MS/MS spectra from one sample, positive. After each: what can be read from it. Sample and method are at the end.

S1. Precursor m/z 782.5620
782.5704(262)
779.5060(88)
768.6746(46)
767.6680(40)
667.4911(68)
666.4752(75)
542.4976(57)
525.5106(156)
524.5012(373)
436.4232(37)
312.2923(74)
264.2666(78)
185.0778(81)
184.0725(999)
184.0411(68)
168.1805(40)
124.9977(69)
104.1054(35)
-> Ion formula probably C42H82NNaO8P+. Class: Glycerophospholipids. This ion alone may not settle the call. RT = 6.9 min.
Assigned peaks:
- m/z 782.5704 precursor
- m/z 542.4976 C36H64NO2+
- m/z 524.5012 C33H66NO3+
- m/z 312.2923 C19H38NO2+

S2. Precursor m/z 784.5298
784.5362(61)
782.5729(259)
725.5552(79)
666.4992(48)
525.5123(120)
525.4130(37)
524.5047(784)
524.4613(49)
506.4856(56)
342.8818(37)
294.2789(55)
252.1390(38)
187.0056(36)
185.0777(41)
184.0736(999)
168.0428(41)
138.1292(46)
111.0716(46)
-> Ion C39H79NO12P+, likely [M+H]+ of C39H78NO12P; structure open. Class: Sphingolipids. RT = 6.5 min.
Assigned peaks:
- m/z 784.5362 precursor
- m/z 666.4992 C38H68NO8+
- m/z 524.5047 C33H66NO3+
- m/z 294.2789 C19H36NO+
- m/z 184.0736 C5H15NO4P+
- m/z 168.0428 C4H11NO4P+

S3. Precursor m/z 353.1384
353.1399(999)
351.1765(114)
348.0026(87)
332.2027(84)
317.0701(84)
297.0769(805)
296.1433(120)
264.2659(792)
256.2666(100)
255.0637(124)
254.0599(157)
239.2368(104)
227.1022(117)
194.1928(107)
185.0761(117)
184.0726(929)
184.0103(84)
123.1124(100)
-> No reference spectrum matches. No formula scored well. Losses from the precursor: C4H8 to 297.0769. RT = 6.0 min

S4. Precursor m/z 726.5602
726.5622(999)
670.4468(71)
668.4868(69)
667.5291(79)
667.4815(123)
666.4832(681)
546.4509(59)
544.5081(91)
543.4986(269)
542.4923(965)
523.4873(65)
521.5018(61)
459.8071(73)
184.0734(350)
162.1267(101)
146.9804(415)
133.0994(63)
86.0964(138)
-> Ion formula probably C41H78N2O6P+. What was isolated is the M+1 isotope of that ion. RT = 6.8 min

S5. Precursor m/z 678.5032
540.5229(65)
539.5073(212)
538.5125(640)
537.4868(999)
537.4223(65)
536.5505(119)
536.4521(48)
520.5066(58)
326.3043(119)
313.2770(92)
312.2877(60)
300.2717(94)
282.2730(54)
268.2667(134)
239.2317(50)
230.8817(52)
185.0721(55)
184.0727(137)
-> Ion formula probably C36H73NO8P+. Class: Glycerophospholipids. RT = 6.9 min.
Assigned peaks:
- m/z 539.5073 C34H67O4+
- m/z 537.4868 C34H65O4+
- m/z 520.5066 C34H66NO2+
- m/z 326.3043 C20H40NO2+
- m/z 312.2877 C19H38NO2+
- m/z 184.0727 C5H15NO4P+

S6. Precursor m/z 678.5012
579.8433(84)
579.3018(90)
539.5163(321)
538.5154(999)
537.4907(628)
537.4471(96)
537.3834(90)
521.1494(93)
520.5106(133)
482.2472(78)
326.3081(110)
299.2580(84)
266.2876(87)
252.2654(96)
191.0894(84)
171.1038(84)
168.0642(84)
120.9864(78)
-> Ion formula probably C36H73NO8P+. A better scan would help confirm this. RT = 5.9 min.
Assigned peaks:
- m/z 537.4907 C34H65O4+
- m/z 537.4471 C33H62O3P+
- m/z 520.5106 C34H66NO2+
- m/z 326.3081 C20H40NO2+
- m/z 299.2580 C18H35O3+

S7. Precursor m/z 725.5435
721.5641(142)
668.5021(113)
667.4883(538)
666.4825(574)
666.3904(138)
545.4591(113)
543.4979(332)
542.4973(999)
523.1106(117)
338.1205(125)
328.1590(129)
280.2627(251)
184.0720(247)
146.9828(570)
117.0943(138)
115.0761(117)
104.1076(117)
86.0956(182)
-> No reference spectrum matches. No formula scored well. Small ions: 115.0761 C6H11O2+, 104.1076 C5H14NO+, 86.0956 C5H12N+. RT = 6.9 min

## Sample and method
Organism or sample type: Homo sapiens
Instrument: impact
Time: day 0
Clinical group: healthy
Method: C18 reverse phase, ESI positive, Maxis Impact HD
Extract: ethanol-water (9:1)
Material: feces
Dataset: Malawi Legume Study
